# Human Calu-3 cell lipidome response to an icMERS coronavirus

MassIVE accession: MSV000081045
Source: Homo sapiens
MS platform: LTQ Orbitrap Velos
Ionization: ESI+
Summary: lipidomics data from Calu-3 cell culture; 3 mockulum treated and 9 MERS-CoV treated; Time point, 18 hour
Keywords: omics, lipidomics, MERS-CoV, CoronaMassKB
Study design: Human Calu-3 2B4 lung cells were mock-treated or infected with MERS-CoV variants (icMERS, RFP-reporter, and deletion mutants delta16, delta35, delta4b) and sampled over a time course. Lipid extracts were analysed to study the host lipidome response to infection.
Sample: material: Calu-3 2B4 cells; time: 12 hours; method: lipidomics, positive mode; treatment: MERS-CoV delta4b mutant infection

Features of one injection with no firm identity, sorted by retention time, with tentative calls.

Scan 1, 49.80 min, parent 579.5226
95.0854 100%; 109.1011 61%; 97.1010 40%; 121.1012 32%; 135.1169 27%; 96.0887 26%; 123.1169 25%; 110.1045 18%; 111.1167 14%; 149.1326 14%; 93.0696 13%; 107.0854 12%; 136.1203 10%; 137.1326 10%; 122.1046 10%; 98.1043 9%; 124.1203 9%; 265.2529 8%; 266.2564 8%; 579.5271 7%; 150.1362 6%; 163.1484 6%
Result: Fragments with one fitting formula: 163.1484 C12H19+, 149.1326 C11H17+, 137.1326 C10H17+, 135.1169 C10H15+, 123.1169 C9H15+, 121.1012 C9H13+, 111.1167 C8H15+, 109.1011 C8H13+, 107.0854 C8H11+, 97.1010 C7H13+, 95.0854 C7H11+, 93.0696 C7H9+. Candidate ion formulas, none certain: C39H67N2O+ (69% of fragment height).

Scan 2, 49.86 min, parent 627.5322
341.3053 100% <C21H41O3+>; 627.5353 40% <C41H71O4+ precursor>; 95.0854 28% <C7H11+>; 119.0856 21% <C9H11+>; 203.1797 19% <C15H23+>; 109.1012 19% <C8H13+>; 133.1014 18% <C10H13+>; 91.0541 17% <C7H7+>; 105.0698 14% <C8H9+>; 93.0698 10% <C7H9+>; 121.1013 10% <C9H13+>; 123.1169 9% <C9H15+>; 97.1011 9% <C7H13+>; 395.3156 9% <C24H43O4+>; 147.1171 9% <C11H15+>; 131.0857 8% <C10H11+>; 117.0700 7% <C9H9+>; 107.0855 7% <C8H11+>; 111.1168 6% <C8H15+>; 269.2271 6% <C20H29+>; 171.1170 6% <C13H15+>; 161.1328 5% <C12H17+>
Result: Tentative composition C41H71O4+.

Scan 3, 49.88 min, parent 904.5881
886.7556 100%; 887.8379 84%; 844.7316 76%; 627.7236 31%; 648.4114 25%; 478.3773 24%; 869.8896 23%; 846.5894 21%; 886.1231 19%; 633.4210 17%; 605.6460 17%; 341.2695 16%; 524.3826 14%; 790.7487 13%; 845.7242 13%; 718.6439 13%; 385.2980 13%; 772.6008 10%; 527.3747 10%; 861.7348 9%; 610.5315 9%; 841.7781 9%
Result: Tentative composition C47H87NO13P+. Much of the strong signal is not assigned to this ion.

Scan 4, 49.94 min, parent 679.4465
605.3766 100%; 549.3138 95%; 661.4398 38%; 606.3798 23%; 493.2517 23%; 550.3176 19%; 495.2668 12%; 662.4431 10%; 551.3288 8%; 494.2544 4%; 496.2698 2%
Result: Mass differences fit H2O to 661.4398. Candidate ion formulas, none certain: C44H59N2O4+ (83% of fragment height).

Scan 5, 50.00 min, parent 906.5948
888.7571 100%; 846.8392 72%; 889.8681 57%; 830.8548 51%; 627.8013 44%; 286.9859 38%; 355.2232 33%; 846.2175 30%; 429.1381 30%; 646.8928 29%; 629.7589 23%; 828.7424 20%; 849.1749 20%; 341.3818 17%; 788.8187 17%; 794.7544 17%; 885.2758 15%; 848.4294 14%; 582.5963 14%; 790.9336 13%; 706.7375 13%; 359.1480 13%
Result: Tentative composition C47H87NO13P+. What was isolated is the M+2 isotope of that ion.

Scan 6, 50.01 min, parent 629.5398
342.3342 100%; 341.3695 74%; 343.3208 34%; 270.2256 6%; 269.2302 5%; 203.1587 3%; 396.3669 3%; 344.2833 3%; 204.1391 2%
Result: Tentative composition C41H71O4+. What was isolated is the M+2 isotope of that ion.

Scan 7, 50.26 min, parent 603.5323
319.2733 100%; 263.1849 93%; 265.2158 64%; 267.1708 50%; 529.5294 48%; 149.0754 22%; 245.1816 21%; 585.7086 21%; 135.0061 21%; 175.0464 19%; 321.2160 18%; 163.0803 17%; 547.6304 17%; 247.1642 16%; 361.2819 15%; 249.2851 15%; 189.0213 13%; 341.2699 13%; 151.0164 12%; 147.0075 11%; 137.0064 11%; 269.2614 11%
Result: Tentative composition C39H71O4+. A better scan would help confirm this. Much of the strong signal is not assigned to this ion.

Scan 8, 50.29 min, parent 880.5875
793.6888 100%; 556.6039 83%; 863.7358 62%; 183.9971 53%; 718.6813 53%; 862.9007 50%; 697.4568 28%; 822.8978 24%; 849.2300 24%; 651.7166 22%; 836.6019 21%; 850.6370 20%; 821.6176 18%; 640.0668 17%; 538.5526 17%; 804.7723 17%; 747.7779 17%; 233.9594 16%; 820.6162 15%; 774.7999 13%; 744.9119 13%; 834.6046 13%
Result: Tentative composition C45H87NO13P+. A better scan would help confirm this. Much of the strong signal is not assigned to this ion.

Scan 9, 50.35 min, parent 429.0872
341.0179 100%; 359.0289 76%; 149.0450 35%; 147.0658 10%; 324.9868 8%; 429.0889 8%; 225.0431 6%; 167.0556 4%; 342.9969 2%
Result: Reads as siloxane background ion.

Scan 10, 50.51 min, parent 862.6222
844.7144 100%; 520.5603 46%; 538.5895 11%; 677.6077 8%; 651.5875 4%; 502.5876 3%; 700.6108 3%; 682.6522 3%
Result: Composition C46H88NO13+; not identified further. A better scan would help confirm this. Much of the strong signal is not assigned to this ion.

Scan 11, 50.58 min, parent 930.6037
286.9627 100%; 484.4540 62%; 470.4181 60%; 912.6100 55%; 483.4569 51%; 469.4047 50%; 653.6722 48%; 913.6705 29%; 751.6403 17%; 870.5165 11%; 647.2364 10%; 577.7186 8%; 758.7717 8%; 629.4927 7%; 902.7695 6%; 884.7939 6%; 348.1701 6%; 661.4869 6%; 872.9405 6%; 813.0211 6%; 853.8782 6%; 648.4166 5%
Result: Tentative composition C49H89NO13P+. A better scan would help confirm this.

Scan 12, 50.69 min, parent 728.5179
146.9821 100% <C2H5NaO4P+>; 545.4552 87%; 669.4471 60% <C35H67NaO8P+ (loss of C3H9N)>; 523.4728 52% <C33H63O4+>; 728.5216 35% <C38H76NNaO8P+ precursor>; 546.4581 11%; 670.4528 8%; 524.4767 6%; 441.2387 4%; 413.2076 3%; 184.0737 3%
Result: C38H76NNaO8P+; most likely C38H76NO8P as [M+Na]+. No structure assigned.

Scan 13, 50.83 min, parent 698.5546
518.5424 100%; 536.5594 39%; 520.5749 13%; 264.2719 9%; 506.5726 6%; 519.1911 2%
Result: Reads as inorganic or metal-containing ion.

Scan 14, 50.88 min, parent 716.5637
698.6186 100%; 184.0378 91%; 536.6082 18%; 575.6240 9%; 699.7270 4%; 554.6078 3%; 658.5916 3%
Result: Tentative composition C40H78NO9+. A better scan would help confirm this.

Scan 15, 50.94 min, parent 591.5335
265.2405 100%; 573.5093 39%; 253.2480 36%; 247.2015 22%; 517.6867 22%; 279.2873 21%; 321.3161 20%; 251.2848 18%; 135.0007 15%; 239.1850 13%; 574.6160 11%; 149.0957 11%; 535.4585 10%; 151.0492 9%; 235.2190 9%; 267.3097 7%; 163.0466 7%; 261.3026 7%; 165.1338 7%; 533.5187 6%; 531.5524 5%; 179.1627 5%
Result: Tentative composition C38H71O4+. Much of the strong signal is not assigned to this ion.

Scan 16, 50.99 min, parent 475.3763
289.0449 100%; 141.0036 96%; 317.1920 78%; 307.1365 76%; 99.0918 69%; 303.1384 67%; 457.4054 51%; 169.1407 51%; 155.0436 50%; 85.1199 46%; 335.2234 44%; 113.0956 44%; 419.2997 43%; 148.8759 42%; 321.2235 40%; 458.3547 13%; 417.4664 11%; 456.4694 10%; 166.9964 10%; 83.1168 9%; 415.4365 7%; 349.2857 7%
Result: Composition C30H51O4+; not identified further. A better scan would help confirm this. Much of the strong signal is not assigned to this ion.

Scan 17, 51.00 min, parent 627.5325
341.3048 100% <C21H41O3+>; 627.5343 42% <C41H71O4+ precursor>; 95.0853 31% <C7H11+>; 119.0854 23% <C9H11+>; 203.1795 19% <C15H23+>; 91.0539 18% <C7H7+>; 133.1013 18% <C10H13+>; 109.1010 17% <C8H13+>; 105.0697 14% <C8H9+>; 93.0695 12% <C7H9+>; 395.3153 11% <C24H43O4+>; 123.1168 10% <C9H15+>; 97.1009 10% <C7H13+>; 131.0855 10% <C10H11+>; 121.1012 9% <C9H13+>; 107.0854 8% <C8H11+>; 147.1170 8% <C11H15+>; 111.1166 7% <C8H15+>; 117.0699 7% <C9H9+>; 267.2683 6% <C18H35O+>; 161.1326 6% <C12H17+>; 145.1013 6% <C11H13+>
Result: Tentative composition C41H71O4+.

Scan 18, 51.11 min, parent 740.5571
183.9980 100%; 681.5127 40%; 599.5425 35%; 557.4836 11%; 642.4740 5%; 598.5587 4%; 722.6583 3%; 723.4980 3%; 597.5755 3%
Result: Tentative composition C42H79NO7P+. A better scan would help confirm this.

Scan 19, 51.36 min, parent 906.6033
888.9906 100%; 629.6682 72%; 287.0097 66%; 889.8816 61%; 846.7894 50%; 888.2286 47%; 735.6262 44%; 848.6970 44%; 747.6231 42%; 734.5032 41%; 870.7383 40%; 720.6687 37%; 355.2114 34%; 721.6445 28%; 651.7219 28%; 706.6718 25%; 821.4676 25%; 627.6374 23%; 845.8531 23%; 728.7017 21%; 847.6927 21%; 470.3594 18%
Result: Tentative composition C47H89NO13P+. A better scan would help confirm this.

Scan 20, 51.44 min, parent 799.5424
341.3051 100% <C21H41O3+>; 339.2899 98% <C21H39O3+>; 459.2486 71% <C21H41NaO7P+>; 461.2642 68% <C21H43NaO7P+>; 120.9662 54%; 195.0031 16% <C3H9NaO6P+>; 361.2719 12% <C21H38NaO3+>; 363.2873 6% <C21H40NaO3+>; 184.0736 4%; 443.2525 3%; 441.2389 2%; 285.2794 2%; 222.0140 2%; 95.0854 2%
Result: Tentative composition C42H81NaO10P+.

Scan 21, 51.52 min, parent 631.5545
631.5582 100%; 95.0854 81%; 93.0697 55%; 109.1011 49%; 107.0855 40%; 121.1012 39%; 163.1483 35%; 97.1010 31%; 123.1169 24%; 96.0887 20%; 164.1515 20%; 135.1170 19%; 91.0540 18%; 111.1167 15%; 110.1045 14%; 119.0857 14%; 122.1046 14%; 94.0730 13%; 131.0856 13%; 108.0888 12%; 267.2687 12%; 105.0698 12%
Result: Fragments with one fitting formula: 163.1483 C12H19+, 135.1170 C10H15+, 131.0856 C10H11+, 123.1169 C9H15+, 121.1012 C9H13+, 119.0857 C9H11+, 111.1167 C8H15+, 109.1011 C8H13+, 107.0855 C8H11+, 105.0698 C8H9+, 97.1010 C7H13+, 95.0854 C7H11+, 93.0697 C7H9+, 91.0540 C7H7+. Commonly read as 91.0540 (benzyl or tropylium), though other structures fit. Candidate ion formulas, none certain: C43H71N2O+ (76% of fragment height).

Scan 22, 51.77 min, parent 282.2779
282.2794 100% <C18H36NO+ precursor>; 247.2424 34% <C18H31+ (loss of H2O + NH3)>; 265.2529 33% <C18H33O+ (loss of NH3)>; 97.1011 12% <C7H13+ (loss of C11H23NO)>; 135.1170 12% <C10H15+ (loss of C8H21NO)>; 114.0914 10% <C6H12NO+ (loss of C12H24)>; 149.1327 10% <C11H17+ (loss of C7H19NO)>; 111.1168 10% <C8H15+ (loss of C10H21NO)>; 128.1071 8% <C7H14NO+ (loss of C11H22)>; 95.0854 8% <C7H11+ (loss of C11H25NO)>; 163.1483 8%; 121.1013 7% <C9H13+ (loss of C9H23NO)>; 109.1011 7% <C8H13+ (loss of C10H23NO)>; 142.1228 6% <C8H16NO+ (loss of C10H20)>; 100.0756 5% <C5H10NO+ (loss of C13H26)>; 177.1640 5%; 156.1385 5% <C9H18NO+ (loss of C9H18)>; 125.0963 5% <C8H13O+ (loss of C10H23N)>; 111.0805 5% <C7H11O+ (loss of C11H25N)>; 123.1169 4% <C9H15+ (loss of C9H21NO)>; 139.1119 4% <C9H15O+ (loss of C9H21N)>; 191.1796 4%
Result: Tentatively the lipid FA 18:1 amide (C18H35NO, [M+H]+).
